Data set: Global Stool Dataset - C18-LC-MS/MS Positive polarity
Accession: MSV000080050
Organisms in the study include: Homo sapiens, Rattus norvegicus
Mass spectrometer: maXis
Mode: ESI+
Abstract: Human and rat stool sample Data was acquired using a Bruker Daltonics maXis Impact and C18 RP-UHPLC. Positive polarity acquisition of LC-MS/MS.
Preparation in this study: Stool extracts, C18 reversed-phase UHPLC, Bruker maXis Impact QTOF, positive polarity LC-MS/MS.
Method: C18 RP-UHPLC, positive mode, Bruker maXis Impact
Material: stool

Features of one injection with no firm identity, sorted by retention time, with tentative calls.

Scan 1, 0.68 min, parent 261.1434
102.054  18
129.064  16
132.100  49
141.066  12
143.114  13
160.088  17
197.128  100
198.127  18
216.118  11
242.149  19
C11H21N2O5+; most likely C11H20N2O5 as [M+H]+. No structure assigned. Class: Carboxylic acids and derivatives. This scan alone may not settle the call.
Annotated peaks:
  102.054 C4H8NO2+
  129.064 C5H9N2O2+
  132.100 C6H14NO2+
  141.066 C6H9N2O2+
  197.128 C10H17N2O2+ (loss of CH2O2 + H2O)

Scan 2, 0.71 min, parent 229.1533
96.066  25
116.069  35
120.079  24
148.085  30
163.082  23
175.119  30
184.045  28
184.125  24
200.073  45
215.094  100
Ion formula probably C11H21N2O3+. This scan alone may not settle the call. Much of the strong signal is not assigned to this ion.

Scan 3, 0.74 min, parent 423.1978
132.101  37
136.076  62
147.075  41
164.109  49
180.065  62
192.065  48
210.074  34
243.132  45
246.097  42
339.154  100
Losses from the precursor: C6H12O6 to 243.132.

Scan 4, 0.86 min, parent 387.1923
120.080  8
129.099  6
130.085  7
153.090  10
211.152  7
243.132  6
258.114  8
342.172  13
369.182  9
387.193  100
Losses from the precursor: H2O to 369.182, CH3NO to 342.172.

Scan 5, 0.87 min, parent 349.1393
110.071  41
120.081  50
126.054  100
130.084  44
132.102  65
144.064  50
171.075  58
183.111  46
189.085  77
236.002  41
No annotation.

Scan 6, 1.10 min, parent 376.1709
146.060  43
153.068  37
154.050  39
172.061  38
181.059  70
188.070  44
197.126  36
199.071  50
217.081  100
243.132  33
Unassigned.

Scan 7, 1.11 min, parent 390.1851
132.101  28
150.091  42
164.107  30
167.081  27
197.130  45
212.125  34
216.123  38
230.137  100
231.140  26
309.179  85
Not annotated.

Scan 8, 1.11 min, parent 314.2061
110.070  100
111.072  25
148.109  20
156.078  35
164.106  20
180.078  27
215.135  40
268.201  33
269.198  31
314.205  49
Ion formula probably C15H28N3O4+. This scan alone may not settle the call.

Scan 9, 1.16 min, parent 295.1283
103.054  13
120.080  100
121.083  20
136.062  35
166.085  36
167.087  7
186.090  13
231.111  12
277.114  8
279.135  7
C14H19N2O5+; most likely C14H18N2O5 as [M+H]+. No structure assigned.
Annotated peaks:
  103.054 C8H7+
  120.080 C8H10N+
  136.062 C4H10NO4+
  166.085 C9H12NO2+
  186.090 C12H12NO+
  231.111 C13H15N2O2+ (loss of CH2O2 + H2O)
Candidates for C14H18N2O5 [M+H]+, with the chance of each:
  Glutamylphenylalanine, NC(CCC(=O)NC(Cc1ccccc1)C(=O)O)C(=O)O (0.38)
  CC(=O)NC(CO)C(=O)NC(Cc1ccccc1)C(=O)O (0.05)
  not listed (0.57)

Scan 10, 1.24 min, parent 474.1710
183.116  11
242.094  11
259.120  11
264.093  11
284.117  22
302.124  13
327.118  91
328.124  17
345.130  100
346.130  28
C20H24N7O7+; most likely C20H23N7O7 as [M+H]+. No structure assigned. This scan alone may not settle the call.
Annotated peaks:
  183.116 C14H15+
  264.093 C7H14N5O6+
  345.130 C15H17N6O4+
Candidates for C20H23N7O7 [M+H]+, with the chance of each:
  Folinic acid, Nc1nc(=O)c2c([nH]1)NCC(CNc1ccc(C(=O)NC(CCC(=O)O)C(=O)O)cc1)N2C=O (0.28)
  10-Formyltetrahydrofolate, Nc1nc2c(c(=O)[nH]1)NC(CN(C=O)c1ccc(C(=O)NC(CCC(=O)O)C(=O)O)cc1)CN2 (0.17)
  CN1C(=O)c2nc(N)nc(=O)n2CC1CNc1ccc(C(=O)NC(CCC(=O)O)C(=O)O)cc1 (0.05)
  not listed (0.50)

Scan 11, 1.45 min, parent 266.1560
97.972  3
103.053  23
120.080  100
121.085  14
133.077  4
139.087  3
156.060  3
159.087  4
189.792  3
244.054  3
Formula candidates: C18H20NO+ 0.74. If right, neutral C18H19NO, [M+H]+. If C18H20NO+: main product ions: 120.080 C8H10N+, 103.053 C8H7+.

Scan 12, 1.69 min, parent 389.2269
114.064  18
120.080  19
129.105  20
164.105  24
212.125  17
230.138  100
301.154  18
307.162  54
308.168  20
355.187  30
Small ions: 114.064 C4H8N3O+.

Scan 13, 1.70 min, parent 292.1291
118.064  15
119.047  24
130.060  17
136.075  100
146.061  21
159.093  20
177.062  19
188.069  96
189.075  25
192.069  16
Ion formula probably C14H18N3O4+. This scan alone may not settle the call.
Annotated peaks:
  118.064 C8H8N+
  119.047 C3H7N2O3+
  130.060 C4H8N3O2+
  136.075 C8H10NO+
  146.061 C9H8NO+
  159.093 C10H11N2+
  188.069 C11H10NO2+
Candidates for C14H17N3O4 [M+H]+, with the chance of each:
  NC(CO)C(=O)NC(Cc1c[nH]c2ccccc12)C(=O)O (0.16)
  not listed (0.84)

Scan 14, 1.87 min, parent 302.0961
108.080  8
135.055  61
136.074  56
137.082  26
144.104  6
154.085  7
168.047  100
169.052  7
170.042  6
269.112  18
Tentatively Cc1c[nH]c(CSc2nc3ccc(O)cc3[nH]2)c(C)c1=O (C15H15N3O2S, [M+H]+). Class: Benzimidazoles.
Annotated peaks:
  108.080 C7H10N+
  135.055 C7H7N2O+
  136.074 C8H10NO+
  154.085 C8H12NO2+
  168.047 C8H10NOS+
Candidates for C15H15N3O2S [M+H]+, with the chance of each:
  Cc1c[nH]c(CSc2nc3ccc(O)cc3[nH]2)c(C)c1=O (0.54)
  COc1ccnc(CSc2nc3c(O)cccc3[nH]2)c1C (in silico) (0.04)
  not listed (0.42)

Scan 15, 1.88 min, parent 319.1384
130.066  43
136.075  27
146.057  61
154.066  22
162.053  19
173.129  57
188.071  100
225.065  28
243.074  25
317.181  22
Unknown.

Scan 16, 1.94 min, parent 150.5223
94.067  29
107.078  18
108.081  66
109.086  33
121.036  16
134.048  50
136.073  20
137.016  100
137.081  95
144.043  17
Unknown.

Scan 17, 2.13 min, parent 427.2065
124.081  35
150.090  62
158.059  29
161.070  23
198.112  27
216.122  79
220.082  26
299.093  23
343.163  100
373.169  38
Losses from the precursor: 3 H2O to 373.169.

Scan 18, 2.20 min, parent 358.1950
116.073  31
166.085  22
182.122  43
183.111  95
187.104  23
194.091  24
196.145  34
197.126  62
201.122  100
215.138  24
Ion formula probably C16H28N3O6+. This scan alone may not settle the call.
Annotated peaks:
  166.085 C9H12NO2+
  183.111 C9H15N2O2+
  194.091 C9H12N3O2+
  196.145 C10H18N3O+
  197.126 C10H17N2O2+
  201.122 C9H17N2O3+
  215.138 C10H19N2O3+
Candidates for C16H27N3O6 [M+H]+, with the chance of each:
  Glu-Ile-Pro, CCC(C)C(NC(=O)C(N)CCC(=O)O)C(=O)N1CCCC1C(=O)O (0.11)
  Glu-Leu-Pro, CC(C)CC(NC(=O)C(N)CCC(=O)O)C(=O)N1CCCC1C(=O)O (0.05)
  not listed (0.84)

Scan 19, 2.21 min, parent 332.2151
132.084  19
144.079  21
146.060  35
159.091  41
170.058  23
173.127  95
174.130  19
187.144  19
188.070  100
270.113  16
Ion formula probably C15H30N3O5+. This scan alone may not settle the call.
Annotated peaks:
  144.079 C10H10N+
  146.060 C9H8NO+
  159.091 C10H11N2+
  170.058 C11H8NO+
  173.127 C8H17N2O2+
  187.144 C9H19N2O2+

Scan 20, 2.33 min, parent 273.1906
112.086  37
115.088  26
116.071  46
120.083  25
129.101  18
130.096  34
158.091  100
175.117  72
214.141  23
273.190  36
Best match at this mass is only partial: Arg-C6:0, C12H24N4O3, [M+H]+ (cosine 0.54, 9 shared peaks). Small ions: 130.096 C5H12N3O+, 116.071 C5H10NO2+, 115.088 C5H11N2O+.

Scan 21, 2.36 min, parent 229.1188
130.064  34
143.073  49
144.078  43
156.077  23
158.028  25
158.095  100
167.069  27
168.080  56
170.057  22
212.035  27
Formula candidates: C10H17N2O4+ 0.24.

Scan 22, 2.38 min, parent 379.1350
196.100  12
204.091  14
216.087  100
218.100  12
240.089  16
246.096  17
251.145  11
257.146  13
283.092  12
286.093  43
C15H19N6O6+; most likely C15H18N6O6 as [M+H]+. No structure assigned. This scan alone may not settle the call.
Annotated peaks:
  240.089 C12H10N5O+
  286.093 C13H12N5O3+ (loss of C2H7NO3)
Candidates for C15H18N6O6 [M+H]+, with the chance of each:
  COC(=O)NC(C(=O)O)C(O)Cc1c(C)nc2n(C)c3nc[nH]c3c(=O)n12 (in silico) (0.16)
  not listed (0.84)

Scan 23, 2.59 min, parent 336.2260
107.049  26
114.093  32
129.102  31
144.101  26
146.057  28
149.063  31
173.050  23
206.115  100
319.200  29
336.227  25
Formula candidates: C18H30N3O3+ 0.38.

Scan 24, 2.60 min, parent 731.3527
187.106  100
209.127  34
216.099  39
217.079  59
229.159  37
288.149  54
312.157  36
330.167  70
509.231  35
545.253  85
No confident match or formula.

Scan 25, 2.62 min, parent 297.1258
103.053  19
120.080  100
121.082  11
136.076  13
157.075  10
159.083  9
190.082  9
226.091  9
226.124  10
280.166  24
C14H21N2O3S+; most likely C14H20N2O3S as [M+H]+. No structure assigned. This scan alone may not settle the call.
Annotated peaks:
  103.053 C8H7+
  120.080 C8H10N+
  136.076 C8H10NO+
  157.075 C10H9N2+
  159.083 C8H15OS+
  226.091 C11H16NO2S+ (loss of C3H5NO)
  226.124 C12H20NOS+ (loss of C2HNO2)
Candidates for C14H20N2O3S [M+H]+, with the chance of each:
  H-Phe-Met-OH, CSCCC(NC(=O)C(N)Cc1ccccc1)C(=O)O (0.13)
  not listed (0.87)

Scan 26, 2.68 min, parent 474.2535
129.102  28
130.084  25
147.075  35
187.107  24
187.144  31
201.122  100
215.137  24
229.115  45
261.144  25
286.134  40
C20H36N5O8+; most likely C20H35N5O8 as [M+H]+. No structure assigned. This scan alone may not settle the call.
Annotated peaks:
  129.102 C6H13N2O+
  147.075 C5H11N2O3+
  187.107 C8H15N2O3+
  187.144 C9H19N2O2+
  201.122 C9H17N2O3+
  229.115 C5H17N4O6+
  261.144 C11H21N2O5+
  286.134 C7H20N5O7+

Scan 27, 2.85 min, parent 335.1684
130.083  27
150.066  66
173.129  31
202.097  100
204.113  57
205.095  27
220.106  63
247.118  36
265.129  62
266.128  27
Unknown.

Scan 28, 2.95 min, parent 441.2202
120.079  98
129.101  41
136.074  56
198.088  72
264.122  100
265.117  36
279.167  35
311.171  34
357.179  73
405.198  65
Losses from the precursor: 2 H2O to 405.198, C6H10O5 to 279.167.

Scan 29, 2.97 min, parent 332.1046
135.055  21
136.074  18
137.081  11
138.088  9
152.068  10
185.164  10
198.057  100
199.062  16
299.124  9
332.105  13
Ion formula probably C16H18N3O3S+.
Annotated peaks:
  135.055 C7H7N2O+
  136.074 C8H10NO+
  198.057 C9H12NO2S+
  332.105 C16H18N3O3S+ (precursor)
Candidates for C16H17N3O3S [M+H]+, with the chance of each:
  COc1c(C)cnc(CS(=O)c2nc3ccc(O)cc3[nH]2)c1C (0.40)
  not listed (0.60)

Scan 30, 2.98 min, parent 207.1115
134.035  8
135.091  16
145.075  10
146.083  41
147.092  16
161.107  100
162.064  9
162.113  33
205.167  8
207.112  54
Ion formula probably C11H15N2O2+. This scan alone may not settle the call.
Annotated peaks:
  135.091 C8H11N2+ (loss of C3H4O2)
  145.075 C9H9N2+ (loss of C2H6O2)
  147.092 C9H11N2+ (loss of C2H4O2)
  161.107 C10H13N2+ (loss of CH2O2)
  207.112 C11H15N2O2+ (precursor)

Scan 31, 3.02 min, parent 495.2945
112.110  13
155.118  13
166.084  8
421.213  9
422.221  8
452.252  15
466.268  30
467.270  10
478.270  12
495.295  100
C28H39N4O4+; most likely C28H38N4O4 as [M+H]+. No structure assigned. Class: Macrolactams. This scan alone may not settle the call.
Annotated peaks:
  155.118 C8H15N2O+
  421.213 C25H29N2O4+ (loss of C3H10N2)
  452.252 C26H34N3O4+ (loss of C2H5N)
  466.268 C27H36N3O4+ (loss of CH3N)
  478.270 C28H36N3O4+ (loss of NH3)
  495.295 C28H39N4O4+ (precursor)
Candidates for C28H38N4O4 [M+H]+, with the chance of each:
  O=C1CC2NCCCNCCCCN(CCCN1)C(=O)CCc1ccc(O)c(c1)Oc1ccc2cc1 (in silico) (0.12)
  not listed (0.88)

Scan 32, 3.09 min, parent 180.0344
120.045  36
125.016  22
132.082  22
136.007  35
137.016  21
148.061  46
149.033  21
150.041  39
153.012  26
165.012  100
Unknown.

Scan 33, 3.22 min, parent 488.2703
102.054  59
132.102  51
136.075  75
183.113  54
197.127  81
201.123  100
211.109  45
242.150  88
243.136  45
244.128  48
C21H38N5O8+; most likely C21H37N5O8 as [M+H]+. No structure assigned. This scan alone may not settle the call.
Annotated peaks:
  102.054 C4H8NO2+
  132.102 C6H14NO2+
  136.075 C8H10NO+
  183.113 C9H15N2O2+
  197.127 C10H17N2O2+
  201.123 C9H17N2O3+
  242.150 C11H20N3O3+
  244.128 C10H18N3O4+

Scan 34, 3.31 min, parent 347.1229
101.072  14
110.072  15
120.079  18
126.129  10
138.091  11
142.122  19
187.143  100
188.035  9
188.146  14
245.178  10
Small ions: 126.129 C8H16N+, 101.072 C4H9N2O+.
